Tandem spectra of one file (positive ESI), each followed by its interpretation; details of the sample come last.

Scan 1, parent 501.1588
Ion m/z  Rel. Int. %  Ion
185.043  1
206.055  5  C9H11NaO4+•
207.065  3  C11H11O4+
215.055  1  C9H11O6+
229.070  1
317.084  20  C11H18NaO9+ (C9H12O4 lost)
318.088  3
341.089  1
369.115  3  C15H22NaO9+ (C5H8O4 lost)
441.142  1
473.963  1
501.158  100  C20H30NaO13+ precursor
Annotation: [M+Na]+ of C20H30O13; a weak lead is COc1cc(OC)c(OC2OC(COC3OCC(O)(CO)C3O)C(O)C(O)C2O)c(OC)c1 or something close to it. Class: Organooxygen compounds. Confidence 0.50. It comes off at 0.6 min.

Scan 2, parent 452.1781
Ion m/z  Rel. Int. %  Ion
85.029  20  C4H5O2+
87.045  8
97.029  24  C5H5O2+
109.029  12  C6H5O2+
115.039  28  C5H7O3+
123.044  9  C7H7O2+
127.041  6
133.050  20  C5H9O4+
139.041  9
141.055  31  C7H9O3+
145.051  5  C6H9O4+
147.045  2
150.077  3
163.041  5
165.055  15  C9H9O3+
207.068  2
212.072  2
230.084  3
237.079  8
268.976  5
271.118  100  C13H19O6+ (C5H11NO6 lost)
272.122  35
273.128  2
289.134  9
290.135  2
371.011  5
447.352  2
452.184  2
Annotation: [M+NH4]+ of C18H26O12; a weak lead is COc1cc(OC2OC(COC3OCC(O)(CO)C3O)C(O)C(O)C2O)ccc1O or something close to it. Confidence 0.51. It comes off at 0.6 min.

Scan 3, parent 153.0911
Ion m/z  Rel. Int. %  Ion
79.055  7  C6H7+ (C3H6O2 lost)
81.070  7  C6H9+ (C3H4O2 lost)
83.050  4  C5H7O+ (C4H6O lost)
85.065  4  C5H9O+ (C4H4O lost)
90.948  4
93.070  9  C7H9+ (C2H4O2 lost)
95.050  100  C6H7O+ (C3H6O lost)
95.086  7  C7H11+ (C2H2O2 lost)
96.053  5
97.029  3
97.065  15  C6H9O+ (C3H4O lost)
99.044  11  C5H7O2+ (C4H6 lost)
107.049  10  C7H7O+ (C2H6O lost)
107.086  4  C8H11+ (CH2O2 lost)
109.065  15  C7H9O+ (C2H4O lost)
109.101  4
111.044  9  C6H7O2+ (C3H6 lost)
111.081  20  C7H11O+ (C2H2O lost)
113.964  22
125.060  6  C7H9O2+ (C2H4 lost)
127.075  3
130.982  5
131.974  9
135.080  3
137.023  12
137.060  3
137.096  3
153.091  9  C9H13O2+ precursor
Annotation: C9H13O2+; most likely C9H12O2 as [M+H]+. No structure assigned. Confidence 0.70. It comes off at 0.7 min.

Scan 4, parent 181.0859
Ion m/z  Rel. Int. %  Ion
79.055  5  C6H7+ (C4H6O3 lost)
81.070  6  C6H9+ (C4H4O3 lost)
85.029  5  C4H5O2+ (C6H8O lost)
90.948  8
93.070  13  C7H9+ (C3H4O3 lost)
95.050  27  C6H7O+ (C4H6O2 lost)
95.086  8  C7H11+ (C3H2O3 lost)
97.065  9  C6H9O+ (C4H4O2 lost)
99.044  20  C5H7O2+ (C5H6O lost)
107.086  9  C8H11+ (C2H2O3 lost)
109.065  10  C7H9O+ (C3H4O2 lost)
111.081  9  C7H11O+ (C3H2O2 lost)
111.968  7
113.964  100
121.065  19  C8H9O+ (C2H4O2 lost)
123.044  21  C7H7O2+ (C3H6O lost)
123.080  13
125.060  6  C7H9O2+ (C3H4O lost)
131.974  45
135.080  32
137.060  11  C8H9O2+ (C2H4O lost)
139.075  16  C8H11O2+ (C2H2O lost)
141.958  20
158.974  6
159.969  27
163.075  19  C10H11O2+ (H2O lost)
165.091  9
181.088  23  C10H13O3+ precursor
Annotation: Best ion formula, uncertain: C10H13O3+. Confidence 0.67. It comes off at 0.7 min.

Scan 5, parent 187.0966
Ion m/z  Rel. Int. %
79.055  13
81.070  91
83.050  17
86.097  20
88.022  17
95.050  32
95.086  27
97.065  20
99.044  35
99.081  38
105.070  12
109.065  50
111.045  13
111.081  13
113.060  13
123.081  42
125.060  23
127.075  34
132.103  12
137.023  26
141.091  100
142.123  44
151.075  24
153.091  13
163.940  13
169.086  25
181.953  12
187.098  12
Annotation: Neutral losses: H2O to 169.086, 2 H2O to 151.075, CH2O2 to 141.091, C2H4O2 to 127.075. Small ions: 113.060 C6H9O2+, 111.081 C7H11O+, 111.045 C6H7O2+, 109.065 C7H9O+, 99.081 C6H11O+, 99.044 C5H7O2+, 97.065 C6H9O+, 95.086 C7H11+, 95.050 C6H7O+, 83.050 C5H7O+, 81.070 C6H9+, 79.055 C6H7+. No formula scored well. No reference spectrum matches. It comes off at 0.7 min.

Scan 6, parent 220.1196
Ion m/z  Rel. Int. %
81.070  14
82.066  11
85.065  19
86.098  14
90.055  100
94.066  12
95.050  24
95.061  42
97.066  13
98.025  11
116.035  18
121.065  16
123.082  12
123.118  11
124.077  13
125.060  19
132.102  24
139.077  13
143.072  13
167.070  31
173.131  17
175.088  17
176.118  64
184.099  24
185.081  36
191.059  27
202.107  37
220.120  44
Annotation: Ion formula C10H14N5O+; adduct and structure open. A better scan would help confirm this. It comes off at 0.7 min.

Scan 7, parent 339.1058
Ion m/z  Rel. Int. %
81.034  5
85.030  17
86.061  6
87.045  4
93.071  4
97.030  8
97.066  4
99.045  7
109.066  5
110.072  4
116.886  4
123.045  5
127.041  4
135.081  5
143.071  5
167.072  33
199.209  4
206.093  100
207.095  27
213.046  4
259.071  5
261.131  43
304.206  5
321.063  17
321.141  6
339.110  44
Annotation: Best ion formula, uncertain: C14H20NaO8+. A better scan would help confirm this. It comes off at 0.7 min.

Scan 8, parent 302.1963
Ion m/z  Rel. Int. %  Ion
81.070  5  C6H9+
84.081  3
95.086  1
102.092  100  C5H12NO+
103.095  6
116.071  1
123.044  6  C7H7O2+ (C8H21NO3 lost)
123.117  27  C9H15+ (C6H13NO5 lost)
124.120  3
128.107  4
139.039  3
147.044  3
151.039  16  C8H7O3+ (C7H21NO2 lost)
152.042  1
163.039  1
165.055  2
181.049  2
184.170  2
193.049  1
200.103  2
202.107  2
203.052  1
302.196  71  C15H28NO5+ precursor
Annotation: Likely CC1(C)CC(OC(=O)CCC(=O)O)CC(C)(C)N1CCO (C15H27NO5, [M+H]+). Confidence 0.71. It comes off at 0.7 min.
Possible structures for C15H27NO5 [M+H]+ (probability): CC1(C)CC(OC(=O)CCC(=O)O)CC(C)(C)N1CCO (0.71); none of these (0.29)

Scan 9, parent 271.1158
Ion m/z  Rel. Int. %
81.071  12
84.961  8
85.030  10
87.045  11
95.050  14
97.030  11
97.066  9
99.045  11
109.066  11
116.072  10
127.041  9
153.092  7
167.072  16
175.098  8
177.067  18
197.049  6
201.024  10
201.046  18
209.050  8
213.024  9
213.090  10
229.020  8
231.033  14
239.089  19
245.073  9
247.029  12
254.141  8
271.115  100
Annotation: Neutral losses: CH4O to 239.089. No formula scored well. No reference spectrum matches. It comes off at 0.7 min.

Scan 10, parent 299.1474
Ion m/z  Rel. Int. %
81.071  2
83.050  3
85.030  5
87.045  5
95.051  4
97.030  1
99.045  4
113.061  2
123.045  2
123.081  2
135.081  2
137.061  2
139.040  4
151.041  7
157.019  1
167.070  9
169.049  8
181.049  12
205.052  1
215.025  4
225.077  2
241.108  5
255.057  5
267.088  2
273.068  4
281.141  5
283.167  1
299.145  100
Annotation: No formula scored well. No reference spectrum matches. It comes off at 0.7 min.

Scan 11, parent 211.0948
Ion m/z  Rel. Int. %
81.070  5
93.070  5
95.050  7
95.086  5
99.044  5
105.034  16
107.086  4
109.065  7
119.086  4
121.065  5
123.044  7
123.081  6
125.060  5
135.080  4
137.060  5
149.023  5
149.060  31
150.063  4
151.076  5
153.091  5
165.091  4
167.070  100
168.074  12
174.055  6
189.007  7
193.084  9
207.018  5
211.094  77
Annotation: Best ion formula, uncertain: C9H16NaO4+. A better scan would help confirm this. It comes off at 0.7 min.

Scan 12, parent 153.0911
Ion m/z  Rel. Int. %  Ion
79.055  12  C6H7+ (C3H6O2 lost)
81.034  14  C5H5O+ (C4H8O lost)
81.070  19  C6H9+ (C3H4O2 lost)
83.050  9  C5H7O+ (C4H6O lost)
85.029  11  C4H5O2+ (C5H8 lost)
85.065  7  C5H9O+ (C4H4O lost)
90.948  9
91.055  6  C7H7+ (C2H6O2 lost)
93.070  15  C7H9+ (C2H4O2 lost)
95.050  100  C6H7O+ (C3H6O lost)
95.086  12  C7H11+ (C2H2O2 lost)
97.065  21  C6H9O+ (C3H4O lost)
99.044  14  C5H7O2+ (C4H6 lost)
105.039  6
107.050  6  C7H7O+ (C2H6O lost)
107.086  11  C8H11+ (CH2O2 lost)
109.065  32  C7H9O+ (C2H4O lost)
109.101  8  C8H13+ (CO2 lost)
111.044  25  C6H7O2+ (C3H6 lost)
111.081  48  C7H11O+ (C2H2O lost)
113.964  47
125.060  17  C7H9O2+ (C2H4 lost)
130.982  12
131.974  20
135.080  7
137.023  14
137.060  8  C8H9O2+ (CH4 lost)
153.091  23  C9H13O2+ precursor
Annotation: C9H13O2+; most likely C9H12O2 as [M+H]+. No structure assigned. Confidence 0.70. It comes off at 0.7 min.

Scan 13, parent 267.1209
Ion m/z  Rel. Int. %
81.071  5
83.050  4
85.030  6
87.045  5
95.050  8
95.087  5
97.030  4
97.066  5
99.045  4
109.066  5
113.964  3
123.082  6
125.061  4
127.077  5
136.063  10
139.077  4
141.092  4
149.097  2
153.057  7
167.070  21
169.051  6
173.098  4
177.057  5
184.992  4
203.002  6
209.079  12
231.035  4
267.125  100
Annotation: Small ions: 95.050 C6H7O+. No formula scored well. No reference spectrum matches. It comes off at 0.7 min.

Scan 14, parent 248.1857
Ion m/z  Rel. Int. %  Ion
81.071  14
85.065  40  C5H9O+ (C7H17NO3 lost)
86.097  8
95.050  10  C6H7O+ (C6H19NO3 lost)
95.086  25  C7H11+ (C5H15NO4 lost)
97.066  19
99.045  19
107.087  19
109.065  56  C7H9O+ (C5H17NO3 lost)
113.097  8
121.103  8
123.082  22
125.061  16
125.097  29
127.077  42
137.061  7
149.098  17
155.072  7
155.107  79  C9H15O2+ (C3H11NO2 lost)
167.071  12
167.107  92  C10H15O2+ (C2H11NO2 lost)
169.088  8
184.099  7
185.117  100  C10H17O3+ (C2H9NO lost)
186.122  12
195.104  18
215.090  31
231.035  21
Annotation: C12H26NO4+; most likely C12H22O4 as [M+NH4]+. No structure assigned. Confidence 0.81. It comes off at 0.8 min.

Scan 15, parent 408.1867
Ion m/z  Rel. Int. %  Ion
85.029  3
145.051  1
149.062  1
167.070  100  C9H11O3+
168.074  12
181.086  3
193.086  5  C11H13O3+
194.092  1
211.096  17  C11H15O4+ (C6H15NO6 lost)
212.100  3
229.107  9  C11H17O5+ (C6H13NO5 lost)
230.113  1
Annotation: [M+NH4]+ of C17H26O10; a weak lead is COc1cc(CC(O)CO)cc(OC)c1OC1OC(CO)C(O)C(O)C1O or something close to it. Confidence 0.53. It comes off at 0.8 min.
Possible structures for C17H26O10 [M+NH4]+ (probability): COc1cc(CC(O)CO)cc(OC)c1OC1OC(CO)C(O)C(O)C1O (0.53); Todatriol glucoside, COc1cc(CC(O)COC2OC(CO)C(O)C(O)C2O)cc(O)c1OC (0.10); COc1cc(CC(O)COC2OC(CO)C(O)C(O)C2O)cc(OC)c1O (0.06); none of these (0.31)

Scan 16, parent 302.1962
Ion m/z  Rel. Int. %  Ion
81.070  6  C6H9+
84.081  4
86.097  1
95.086  1
101.024  1
102.092  100  C5H12NO+
103.095  6
123.044  5  C7H7O2+ (C8H21NO3 lost)
123.117  28  C9H15+ (C6H13NO5 lost)
124.120  3
128.107  4
137.060  1
139.039  2
147.044  3
151.039  15  C8H7O3+ (C7H21NO2 lost)
152.042  1
163.039  2
165.055  2
167.070  1
181.049  2
184.170  2
193.050  1
215.056  2
302.196  67  C15H28NO5+ precursor
Annotation: Tentatively CC1(C)CC(OC(=O)CCC(=O)O)CC(C)(C)N1CCO (C15H27NO5, [M+H]+). Confidence 0.64. It comes off at 0.8 min.
Possible structures for C15H27NO5 [M+H]+ (probability): CC1(C)CC(OC(=O)CCC(=O)O)CC(C)(C)N1CCO (0.64); CC1(C)CC(O)CC(C)(C)N1CCOC(=O)CCC(=O)O (0.05); CCON1C(C)(C)CC(OC(=O)CCC(=O)O)CC1(C)C (0.04); CC(O)N1C(C)(C)CC(OC(=O)CCC(=O)O)CC1(C)C (0.03); none of these (0.24)

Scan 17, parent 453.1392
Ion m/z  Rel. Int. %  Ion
85.030  3
97.029  1
123.044  51  C7H7O2+
124.049  3
127.041  3
139.039  100  C7H7O3+
140.042  10
147.044  12  C9H7O2+
148.049  1
151.041  4
161.061  1
163.039  4  C9H7O3+
165.055  22  C9H9O3+
166.060  3
169.051  1
179.072  1
181.051  3
205.051  1
207.065  7  C11H11O4+
249.077  1
273.078  1
291.086  33  C15H15O6+ (C6H10O5 lost)
292.089  7
447.351  1
Annotation: [M+H]+ of C21H24O11; a weak lead is Catechin 7-O-glucopyranoside, OCC1OC(Oc2cc(O)c3c(c2)OC(c2ccc(O)c(O)c2)C(O)C3)C(O)C(O)C1O or something close to it. Class: Flavonoids. Confidence 0.50. It comes off at 0.8 min.
Possible structures for C21H24O11 [M+H]+ (probability): Catechin 7-O-glucopyranoside, OCC1OC(Oc2cc(O)c3c(c2)OC(c2ccc(O)c(O)c2)C(O)C3)C(O)C(O)C1O (0.50); Catechin-5-O-glucoside, OCC1OC(Oc2cc(O)cc3c2CC(O)C(c2ccc(O)c(O)c2)O3)C(O)C(O)C1O (0.17); Catechin 4'-O-glucopyranoside, OCC1OC(Oc2ccc(C3Oc4cc(O)cc(O)c4CC3O)cc2O)C(O)C(O)C1O (0.07); Catechin 3'-glucoside, OCC1OC(Oc2cc(C3Oc4cc(O)cc(O)c4CC3O)ccc2O)C(O)C(O)C1O (0.05); none of these (0.21)

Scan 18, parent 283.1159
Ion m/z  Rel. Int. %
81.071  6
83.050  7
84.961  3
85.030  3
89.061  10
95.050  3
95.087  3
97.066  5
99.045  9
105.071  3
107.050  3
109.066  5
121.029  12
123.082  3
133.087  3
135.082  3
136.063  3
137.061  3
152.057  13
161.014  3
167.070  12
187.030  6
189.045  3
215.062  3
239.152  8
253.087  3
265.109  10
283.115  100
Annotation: Small ions: 97.066 C6H9O+, 95.050 C6H7O+. No formula scored well. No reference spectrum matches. It comes off at 0.8 min.

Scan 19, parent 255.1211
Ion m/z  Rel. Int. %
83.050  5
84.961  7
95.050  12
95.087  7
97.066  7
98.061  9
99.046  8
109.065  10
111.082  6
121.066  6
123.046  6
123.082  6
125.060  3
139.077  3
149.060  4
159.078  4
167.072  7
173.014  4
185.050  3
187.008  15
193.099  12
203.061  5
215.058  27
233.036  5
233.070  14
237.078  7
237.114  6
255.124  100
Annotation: Small ions: 109.065 C7H9O+, 95.050 C6H7O+. No formula scored well. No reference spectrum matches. It comes off at 0.8 min.

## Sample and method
Listed for the study as a whole: Homo sapiens, environmental samples
Mass spectrometer: Orbitrap (Q-Exactive)
Study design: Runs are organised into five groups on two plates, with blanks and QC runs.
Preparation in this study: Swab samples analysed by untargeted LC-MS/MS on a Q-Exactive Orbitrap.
Material: swab
